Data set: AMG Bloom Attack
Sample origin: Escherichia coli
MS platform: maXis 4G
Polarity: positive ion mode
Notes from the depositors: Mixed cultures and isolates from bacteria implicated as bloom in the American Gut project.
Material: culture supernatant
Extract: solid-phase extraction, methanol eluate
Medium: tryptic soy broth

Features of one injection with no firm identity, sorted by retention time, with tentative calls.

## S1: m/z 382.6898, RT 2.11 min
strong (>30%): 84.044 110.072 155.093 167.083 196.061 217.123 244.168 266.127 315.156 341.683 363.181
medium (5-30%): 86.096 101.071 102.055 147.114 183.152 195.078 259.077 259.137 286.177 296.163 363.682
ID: Low-mass fragments fit 102.055 C4H8NO2+, 101.071 C4H9N2O+, 86.096 C5H12N+. Commonly read as 86.096 (leucine or isoleucine immonium), though other structures fit.

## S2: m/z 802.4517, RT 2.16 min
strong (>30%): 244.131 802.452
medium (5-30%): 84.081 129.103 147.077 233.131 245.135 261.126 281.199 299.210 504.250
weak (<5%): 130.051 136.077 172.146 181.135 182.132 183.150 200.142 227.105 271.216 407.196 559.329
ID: [M+H]+ of C38H59N9O10; a weak lead is CC(NC(=O)C(N)CCCCN)C(=O)NC(C(=O)N1CCCC1C(=O)NC(Cc1ccc(O)cc1)C(=O)N1CCCC1C(=O)NC(CCC(N)=O)C(=O)O)C(C)C or something close to it. Likely class: Carboxylic acids and derivatives. (p = 0.56).
Possible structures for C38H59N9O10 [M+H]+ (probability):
- CC(NC(=O)C(N)CCCCN)C(=O)NC(C(=O)N1CCCC1C(=O)NC(Cc1ccc(O)cc1)C(=O)N1CCCC1C(=O)NC(CCC(N)=O)C(=O)O)C(C)C: 56%
- other: 44%
Assigned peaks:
- 84.081 C5H10N+
- 129.103 C6H13N2O+
- 130.051 C5H8NO3+
- 136.077 C8H10NO+
- 147.077 C5H11N2O3+
- 172.146 C8H18N3O+
- 181.135 C10H17N2O+
- 183.150 C10H19N2O+
- 233.131 C13H17N2O2+
- 802.452 C38H60N9O10+ (precursor)

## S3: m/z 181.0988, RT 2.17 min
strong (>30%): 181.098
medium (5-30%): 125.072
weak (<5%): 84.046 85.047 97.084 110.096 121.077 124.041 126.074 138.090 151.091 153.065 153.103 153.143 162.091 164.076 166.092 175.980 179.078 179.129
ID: The ion is C9H13N2O2+. This scan alone may not settle the call. (p = 0.96).
Assigned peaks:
- 84.046 C4H6NO+
- 121.077 C7H9N2+
- 125.072 C6H9N2O+
- 153.103 C8H13N2O+
- 181.098 C9H13N2O2+ (precursor)
